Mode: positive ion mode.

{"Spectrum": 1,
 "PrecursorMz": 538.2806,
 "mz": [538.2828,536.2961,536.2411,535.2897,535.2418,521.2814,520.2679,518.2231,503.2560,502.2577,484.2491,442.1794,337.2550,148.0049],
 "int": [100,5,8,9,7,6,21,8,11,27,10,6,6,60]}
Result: Likely formula C26H45NO7S ([M+Na]+, ion C26H45NNaO7S+). Retention time: 239 s.

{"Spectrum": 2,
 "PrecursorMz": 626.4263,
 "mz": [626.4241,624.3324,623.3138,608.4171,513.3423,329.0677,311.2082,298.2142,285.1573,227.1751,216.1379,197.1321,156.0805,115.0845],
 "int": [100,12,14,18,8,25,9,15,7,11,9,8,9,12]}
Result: By mass alone: 156.0805 C11H10N+. Retention time: 255 s.

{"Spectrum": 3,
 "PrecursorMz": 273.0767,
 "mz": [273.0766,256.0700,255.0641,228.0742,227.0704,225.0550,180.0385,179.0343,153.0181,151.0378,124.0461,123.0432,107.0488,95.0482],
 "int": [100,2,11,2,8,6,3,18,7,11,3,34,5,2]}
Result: [M+H]+ of C15H12O5; best candidate, uncertain: BIDD:ER0071, O=C1c2c(O)cc(O)cc2OCC1c1ccc(O)cc1. Likely class: Isoflavonoids. Confidence 0.51. Retention time: 253 s.
Peak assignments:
95.0482: C6H7O+
107.0488: C7H7O+
123.0432: C7H7O2+
153.0181: C7H5O4+
179.0343: C9H7O4+ loss of C6H6O
225.0550: C14H9O3+ loss of CH4O2
227.0704: C14H11O3+ loss of CH2O2
255.0641: C15H11O4+ loss of H2O
273.0766: precursor
Structure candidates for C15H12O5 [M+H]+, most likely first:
BIDD:ER0071, O=C1c2c(O)cc(O)cc2OCC1c1ccc(O)cc1 (0.51)
6-Hydroxydihydrodaidzein, O=C1c2cc(O)c(O)cc2OCC1c1ccc(O)cc1 (0.18)
8-Hydroxydihydrodaidzein, O=C1c2ccc(O)c(O)c2OCC1c1ccc(O)cc1 (0.05)
7,8-dihydroxy-3-(4-hydroxyphenyl)-3,4-dihydrochromen-2-one, O=C1Oc2c(ccc(O)c2O)CC1c1ccc(O)cc1 (0.04)
something else (0.22)

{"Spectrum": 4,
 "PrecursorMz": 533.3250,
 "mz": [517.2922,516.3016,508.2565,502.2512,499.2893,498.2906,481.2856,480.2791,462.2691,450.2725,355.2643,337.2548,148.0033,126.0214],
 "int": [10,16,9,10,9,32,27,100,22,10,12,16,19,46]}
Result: [M+NH4]+ of C26H45NO7S; a weak lead is taurohyocholic acid, CC(CCC(=O)NCCS(=O)(=O)O)C1CCC2C3C(O)C(O)C4CC(O)CCC4(C)C3CCC12C or something close to it. Confidence 0.55. Retention time: 242 s.
Peak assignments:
126.0214: C2H8NO3S+
337.2548: C21H37OS+
462.2691: C26H40NO4S+ loss of H9NO3
480.2791: C26H42NO5S+ loss of 2 H2O + NH3
481.2856: C26H43NO5S+•
498.2906: C26H44NO6S+ loss of H2O + NH3
516.3016: C26H46NO7S+ loss of NH3
517.2922: C25H45N2O7S+ loss of CH4
Structure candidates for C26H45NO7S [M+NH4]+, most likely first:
taurohyocholic acid, CC(CCC(=O)NCCS(=O)(=O)O)C1CCC2C3C(O)C(O)C4CC(O)CCC4(C)C3CCC12C (0.14)
something else (0.86)

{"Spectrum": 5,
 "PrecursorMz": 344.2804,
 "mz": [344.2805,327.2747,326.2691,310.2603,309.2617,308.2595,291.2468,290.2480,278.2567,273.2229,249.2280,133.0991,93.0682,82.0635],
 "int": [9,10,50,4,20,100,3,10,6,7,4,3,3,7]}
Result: Composition C19H38NO4+; not identified further. A better scan would help confirm this. Confidence 0.97. Retention time: 253 s.
Peak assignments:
290.2480: C19H32NO+ loss of 3 H2O
308.2595: C19H34NO2+ loss of 2 H2O
326.2691: C19H36NO3+ loss of H2O
344.2805: precursor

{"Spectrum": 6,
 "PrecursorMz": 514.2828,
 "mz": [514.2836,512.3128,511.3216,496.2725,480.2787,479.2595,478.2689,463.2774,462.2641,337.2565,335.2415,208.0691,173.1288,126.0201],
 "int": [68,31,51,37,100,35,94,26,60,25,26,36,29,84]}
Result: Best ion formula, uncertain: C26H44NO7S+. Retention time: 253 s.

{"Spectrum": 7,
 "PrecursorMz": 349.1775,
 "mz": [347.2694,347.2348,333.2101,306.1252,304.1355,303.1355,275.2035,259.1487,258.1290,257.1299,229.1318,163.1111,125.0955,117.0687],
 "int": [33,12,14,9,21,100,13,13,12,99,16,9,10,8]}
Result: Best ion formula, uncertain: C18H25N2O5+. Retention time: 245 s.

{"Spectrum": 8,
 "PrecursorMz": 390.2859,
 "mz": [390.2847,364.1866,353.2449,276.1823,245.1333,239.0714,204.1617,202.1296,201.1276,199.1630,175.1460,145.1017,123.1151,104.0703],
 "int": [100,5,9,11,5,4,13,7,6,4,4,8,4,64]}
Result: Tentative formulas, best first: C20H40NO6+, score 0.13. By mass alone: 145.1017 C11H13+, 104.0703 C4H10NO2+. Retention time: 249 s.

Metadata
Sample origin: Mus musculus
Acquired on: maXis
Preparation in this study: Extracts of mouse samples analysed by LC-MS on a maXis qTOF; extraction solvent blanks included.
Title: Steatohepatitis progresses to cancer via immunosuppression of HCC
Keywords: HCC, NAFLD, NASH
Repository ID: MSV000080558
